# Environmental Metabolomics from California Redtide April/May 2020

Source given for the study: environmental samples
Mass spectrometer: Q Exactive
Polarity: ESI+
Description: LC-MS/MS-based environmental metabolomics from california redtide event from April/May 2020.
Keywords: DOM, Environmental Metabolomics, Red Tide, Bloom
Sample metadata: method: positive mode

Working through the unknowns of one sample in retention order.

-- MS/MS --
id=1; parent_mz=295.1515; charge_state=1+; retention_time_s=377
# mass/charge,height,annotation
90.977,9,
95.086,5,C7H11+
97.065,7,C6H9O+
99.044,6,C5H7O2+
107.086,4,C8H11+
119.086,5,C9H11+
121.101,5,
123.042,56,C5H8NaO2+
123.081,18,
125.021,4,C4H6NaO3+
137.057,4,C6H10NaO2+
137.096,5,
139.075,4,C8H11O2+
159.117,6,C12H15+
163.073,8,C8H12NaO2+
179.104,70,C9H16NaO2+
221.115,12,C11H18NaO3+
223.094,32,C10H16NaO4+
235.131,9,C12H20NaO3+
237.147,5,C12H22NaO3+
277.140,4,
295.151,100,C14H24NaO5+ (precursor)
Ion C14H24NaO5+, likely [M+Na]+ of C14H24O5; structure open.

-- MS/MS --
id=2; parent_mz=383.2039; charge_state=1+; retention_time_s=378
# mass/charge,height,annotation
97.065,12,C6H9O+
101.060,13,C5H9O2+
109.065,15,C7H9O+
121.101,23,
123.042,28,C5H8NaO2+
123.081,40,
139.075,11,C8H11O2+
139.112,8,C9H15O+
169.086,25,C9H13O3+
179.105,16,C9H16NaO2+
181.084,18,C8H14NaO3+
183.063,15,C7H12NaO4+
193.083,13,C9H14NaO3+
211.094,17,C9H16NaO4+
223.094,9,
251.125,30,C12H20NaO4+
267.120,12,
267.158,11,C13H24NaO4+
295.151,34,C14H24NaO5+
309.167,12,C15H26NaO5+
323.182,12,
383.203,100,C18H32NaO7+ (precursor)
Best ion formula, uncertain: C18H32NaO7+.

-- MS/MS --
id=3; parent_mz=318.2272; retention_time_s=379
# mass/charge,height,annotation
95.086,25,C7H11+
97.065,100,C6H9O+
99.044,44,C5H7O2+
101.060,54,C5H9O2+
109.065,17,C7H9O+
109.102,16,C8H13+
111.081,23,C7H11O+
113.060,29,C6H9O2+
113.096,9,C7H13O+
115.076,53,C6H11O2+
121.102,11,
123.081,50,
125.060,7,C7H9O2+
137.096,30,
155.107,12,C9H15O2+
157.086,12,C8H13O3+
165.091,10,C10H13O2+
169.086,7,C9H13O3+
223.133,11,C13H19O3+
241.143,8,C13H21O4+
265.179,7,
301.165,7,
Best ion formula, uncertain: C16H32NO5+. This spectrum alone may not be enough to confirm it.

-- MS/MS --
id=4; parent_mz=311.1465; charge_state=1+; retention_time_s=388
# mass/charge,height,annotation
85.065,36,C5H9O+
93.070,18,C7H9+
95.086,28,C7H11+
97.065,49,C6H9O+
99.044,29,C5H7O2+
107.086,30,C8H11+
109.101,31,C8H13+
111.081,29,C7H11O+
113.060,20,C6H9O2+
115.076,27,C6H11O2+
119.086,19,C9H11+
121.101,35,
123.042,67,C5H8NaO2+
123.081,90,
125.096,23,C8H13O+
133.101,18,C10H13+
137.058,24,C6H10NaO2+
137.096,22,
139.075,19,C8H11O2+
181.084,30,C8H14NaO3+
237.109,47,C11H18NaO4+
311.146,100,C14H24NaO6+ (precursor)
Best ion formula, uncertain: C14H24NaO6+.

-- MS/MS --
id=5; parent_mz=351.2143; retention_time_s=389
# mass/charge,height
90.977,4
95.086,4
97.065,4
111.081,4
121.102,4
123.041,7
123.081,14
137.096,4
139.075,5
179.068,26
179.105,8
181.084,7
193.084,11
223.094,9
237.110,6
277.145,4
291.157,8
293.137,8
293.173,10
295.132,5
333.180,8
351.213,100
Ranked ion formulas (unconfirmed): C18H32NaO5+ (score 0.13, explains 83%). By mass alone: 111.081 C7H11O+, 97.065 C6H9O+, 95.086 C7H11+.

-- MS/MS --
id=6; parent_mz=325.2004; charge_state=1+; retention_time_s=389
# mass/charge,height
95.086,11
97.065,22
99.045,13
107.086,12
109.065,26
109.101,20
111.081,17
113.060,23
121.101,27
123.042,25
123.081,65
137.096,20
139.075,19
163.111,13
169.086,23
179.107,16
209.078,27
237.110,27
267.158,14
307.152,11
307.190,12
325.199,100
Losses from the precursor: H2O to 307.190. By mass alone: 113.060 C6H9O2+, 111.081 C7H11O+, 109.101 C8H13+, 109.065 C7H9O+, 107.086 C8H11+, 99.045 C5H7O2+, 97.065 C6H9O+, 95.086 C7H11+.

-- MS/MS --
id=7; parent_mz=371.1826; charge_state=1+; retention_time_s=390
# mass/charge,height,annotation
95.086,3,C7H11+
97.065,4,C6H9O+
99.044,3,C5H7O2+
101.060,2,C5H9O2+
107.086,2,C8H11+
109.101,3,C8H13+
111.081,2,C7H11O+
121.101,5,
123.042,2,C5H8NaO2+
123.081,16,
125.096,2,C8H13O+
137.096,4,
139.075,4,C8H11O2+
141.091,4,C8H13O2+
179.106,4,
181.084,2,C8H14NaO3+
183.062,3,C7H12NaO4+
189.089,3,C10H14NaO2+
205.084,10,C10H14NaO3+
255.121,6,C11H20NaO5+
353.172,3,C20H26NaO4+
371.183,100,C20H28NaO5+ (precursor)
Best ion formula, uncertain: C20H28NaO5+.

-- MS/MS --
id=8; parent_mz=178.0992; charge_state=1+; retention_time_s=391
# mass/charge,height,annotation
79.055,4,C6H7+
81.070,4,C6H9+
83.050,3,
83.086,42,C6H11+
84.081,2,
86.061,10,C4H8NO+
88.022,2,
88.076,2,
91.055,32,
97.102,64,C7H13+
100.076,6,C5H10NO+
100.113,10,C6H14N+
107.086,9,
119.049,6,
119.086,15,
120.089,2,
125.096,27,
142.122,10,C8H16NO+
145.096,1,
160.120,3,
178.099,100,C8H17ClNO+ (precursor)
Tentatively 8-chlorooctanamide, NC(=O)CCCCCCCCl (C8H16ClNO, [M+H]+). Likely class: Fatty Acyls.
Structure candidates for C8H16ClNO [M+H]+, most likely first: 8-chlorooctanamide, NC(=O)CCCCCCCCl (0.63); other (0.37)

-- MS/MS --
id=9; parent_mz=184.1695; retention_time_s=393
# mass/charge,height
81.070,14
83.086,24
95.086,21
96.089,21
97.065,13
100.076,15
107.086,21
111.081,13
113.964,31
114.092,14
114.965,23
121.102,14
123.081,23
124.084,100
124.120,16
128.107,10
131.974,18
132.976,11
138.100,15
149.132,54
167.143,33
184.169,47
Ion C11H22NO+, likely [M+H]+ of C11H21NO; structure open.

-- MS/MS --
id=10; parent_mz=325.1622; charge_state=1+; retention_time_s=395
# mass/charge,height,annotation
85.065,13,C5H9O+
97.065,23,C6H9O+
99.044,19,C5H7O2+
107.086,14,C8H11+
109.065,16,C7H9O+
109.101,18,C8H13+
111.080,21,C7H11O+
113.060,32,C6H9O2+
121.101,29,
123.042,36,C5H8NaO2+
123.081,74,
137.096,21,
139.075,21,C8H11O2+
159.117,13,C12H15+
163.111,13,C11H15O+
169.086,21,C9H13O3+
179.106,31,
209.078,77,C9H14NaO4+
237.109,26,C11H18NaO4+
251.164,19,
267.159,15,C15H23O4+
325.162,100,C15H26NaO6+ (precursor)
Best ion formula, uncertain: C15H26NaO6+. This ion alone may not settle the call.

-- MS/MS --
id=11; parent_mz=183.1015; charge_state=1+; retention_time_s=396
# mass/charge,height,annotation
81.070,4,
90.948,5,
93.070,2,
95.086,30,C7H11+
107.086,7,C8H11+
109.065,3,
109.101,3,
113.964,65,
119.086,7,C9H11+
121.101,6,
123.081,100,
123.117,9,
125.060,3,
125.096,4,
131.974,20,
137.096,14,
141.959,13,
147.081,2,
159.969,10,
165.091,6,C10H13O2+
165.127,3,
183.101,8,C10H15O3+ (precursor)
Ion C10H15O3+, likely [M+H]+ of C10H14O3; structure open.

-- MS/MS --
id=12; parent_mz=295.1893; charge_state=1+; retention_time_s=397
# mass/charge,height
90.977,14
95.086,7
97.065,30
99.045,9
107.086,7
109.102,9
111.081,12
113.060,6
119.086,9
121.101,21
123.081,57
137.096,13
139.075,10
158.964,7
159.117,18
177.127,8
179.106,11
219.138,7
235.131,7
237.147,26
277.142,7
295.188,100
By mass alone: 159.117 C12H15+, 119.086 C9H11+, 113.060 C6H9O2+, 111.081 C7H11O+, 109.102 C8H13+, 107.086 C8H11+, 99.045 C5H7O2+, 97.065 C6H9O+, 95.086 C7H11+.

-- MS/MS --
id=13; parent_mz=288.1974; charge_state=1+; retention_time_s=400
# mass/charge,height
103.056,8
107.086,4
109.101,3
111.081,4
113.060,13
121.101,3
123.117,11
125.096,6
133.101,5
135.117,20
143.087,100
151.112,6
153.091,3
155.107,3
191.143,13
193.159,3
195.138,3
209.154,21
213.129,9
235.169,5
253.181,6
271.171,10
By mass alone: 151.112 C10H15O+, 135.117 C10H15+, 133.101 C10H13+, 125.096 C8H13O+, 123.117 C9H15+, 113.060 C6H9O2+.

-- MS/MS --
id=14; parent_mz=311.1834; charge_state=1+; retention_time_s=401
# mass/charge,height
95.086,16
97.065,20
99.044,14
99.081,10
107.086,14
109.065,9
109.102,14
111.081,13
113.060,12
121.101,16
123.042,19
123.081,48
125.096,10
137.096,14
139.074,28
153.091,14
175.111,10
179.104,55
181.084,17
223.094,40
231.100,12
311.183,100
Ranked ion formulas (unconfirmed): C15H28NaO5+ (score 0.11, explains 96%). By mass alone: 125.096 C8H13O+, 113.060 C6H9O2+, 111.081 C7H11O+, 109.102 C8H13+, 109.065 C7H9O+, 107.086 C8H11+, 99.081 C6H11O+, 99.044 C5H7O2+, 97.065 C6H9O+, 95.086 C7H11+.

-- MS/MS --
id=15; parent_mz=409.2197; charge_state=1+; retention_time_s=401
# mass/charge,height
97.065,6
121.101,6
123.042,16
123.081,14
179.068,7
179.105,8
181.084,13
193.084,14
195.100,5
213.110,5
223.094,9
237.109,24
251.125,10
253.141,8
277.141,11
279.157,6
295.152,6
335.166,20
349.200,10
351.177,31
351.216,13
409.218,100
Losses from the precursor: C2H4O2 to 349.200. By mass alone: 97.065 C6H9O+.

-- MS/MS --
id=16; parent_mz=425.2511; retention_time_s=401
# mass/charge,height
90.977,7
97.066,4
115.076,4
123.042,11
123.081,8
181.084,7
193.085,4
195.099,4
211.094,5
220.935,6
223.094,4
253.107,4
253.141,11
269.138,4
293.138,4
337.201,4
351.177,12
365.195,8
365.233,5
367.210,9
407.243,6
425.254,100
By mass alone: 115.076 C6H11O2+.

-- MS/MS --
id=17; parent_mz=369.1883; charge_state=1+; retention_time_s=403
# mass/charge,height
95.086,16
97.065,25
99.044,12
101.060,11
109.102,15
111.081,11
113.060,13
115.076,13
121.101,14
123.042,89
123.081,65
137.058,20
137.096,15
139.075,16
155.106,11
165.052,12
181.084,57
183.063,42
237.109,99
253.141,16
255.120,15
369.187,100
By mass alone: 115.076 C6H11O2+, 113.060 C6H9O2+, 111.081 C7H11O+, 109.102 C8H13+, 101.060 C5H9O2+, 99.044 C5H7O2+, 97.065 C6H9O+, 95.086 C7H11+.

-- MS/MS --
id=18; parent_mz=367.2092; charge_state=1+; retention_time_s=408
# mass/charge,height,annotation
95.086,4,C7H11+
97.065,5,C6H9O+
109.065,3,C7H9O+
111.081,5,C7H11O+
115.076,3,C6H11O2+
121.101,4,
123.042,5,C5H8NaO2+
123.081,18,
137.096,4,
139.075,4,C8H11O2+
153.091,4,C9H13O2+
179.105,7,C9H16NaO2+
181.084,4,C8H14NaO3+
195.099,10,C9H16NaO3+
211.094,5,C9H16NaO4+
223.094,7,C10H16NaO4+
279.157,5,C14H24NaO4+
293.172,4,C15H26NaO4+
307.188,18,C16H28NaO4+
309.168,10,C15H26NaO5+
349.198,6,
367.209,100,C18H32NaO6+ (precursor)
Best ion formula, uncertain: C18H32NaO6+.

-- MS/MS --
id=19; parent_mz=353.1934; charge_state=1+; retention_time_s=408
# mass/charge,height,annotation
95.086,6,C7H11+
97.065,4,C6H9O+
109.101,5,C8H13+
121.101,5,
123.042,30,C5H8NaO2+
123.081,23,
137.058,6,C6H10NaO2+
137.096,5,
139.076,4,C8H11O2+
151.075,5,C9H11O2+
179.104,53,C9H16NaO2+
181.083,59,C8H14NaO3+
183.063,5,C7H12NaO4+
195.099,9,C9H16NaO3+
221.115,10,C11H18NaO3+
223.094,49,C10H16NaO4+
235.130,29,C12H20NaO3+
279.156,8,C14H24NaO4+
293.172,7,
295.152,5,C14H24NaO5+
295.188,9,C15H28NaO4+
353.193,100,C17H30NaO6+ (precursor)
Ion C17H30NaO6+, likely [M+Na]+ of C17H30O6; structure open.

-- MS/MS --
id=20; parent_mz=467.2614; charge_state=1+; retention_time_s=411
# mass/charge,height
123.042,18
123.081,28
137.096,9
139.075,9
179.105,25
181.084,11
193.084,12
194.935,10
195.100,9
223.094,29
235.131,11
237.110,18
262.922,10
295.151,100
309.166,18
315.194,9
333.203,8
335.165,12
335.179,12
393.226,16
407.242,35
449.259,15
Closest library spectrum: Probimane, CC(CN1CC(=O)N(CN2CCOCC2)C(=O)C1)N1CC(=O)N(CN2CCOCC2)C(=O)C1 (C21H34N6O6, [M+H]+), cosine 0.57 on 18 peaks; too weak to name it. Losses from the precursor: C2H4O2 to 407.242.

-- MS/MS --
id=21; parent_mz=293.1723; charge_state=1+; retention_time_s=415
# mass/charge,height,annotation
95.086,3,C7H11+
97.065,2,C6H9O+
107.086,3,C8H11+
109.101,3,C8H13+
111.081,3,C7H11O+
113.060,5,C6H9O2+
119.086,2,C9H11+
121.101,5,
123.081,12,
125.096,2,C8H13O+
133.101,2,C10H13+
137.097,3,
139.075,2,C8H11O2+
155.068,2,C6H12NaO3+
173.133,2,C13H17+
175.112,2,C12H15O+
179.106,2,
233.115,4,C12H18NaO3+
235.130,28,C12H20NaO3+
275.126,6,
275.163,5,C15H24NaO3+
293.172,100,C15H26NaO4+ (precursor)
Best ion formula, uncertain: C15H26NaO4+.

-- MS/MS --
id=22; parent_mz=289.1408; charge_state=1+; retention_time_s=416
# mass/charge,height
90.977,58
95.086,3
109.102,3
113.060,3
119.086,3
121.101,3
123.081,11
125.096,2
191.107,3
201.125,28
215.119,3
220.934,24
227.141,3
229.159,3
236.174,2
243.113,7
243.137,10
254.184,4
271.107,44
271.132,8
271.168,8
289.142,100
Ion formula C15H22NaO4+; adduct and structure open. This ion alone may not settle the call.
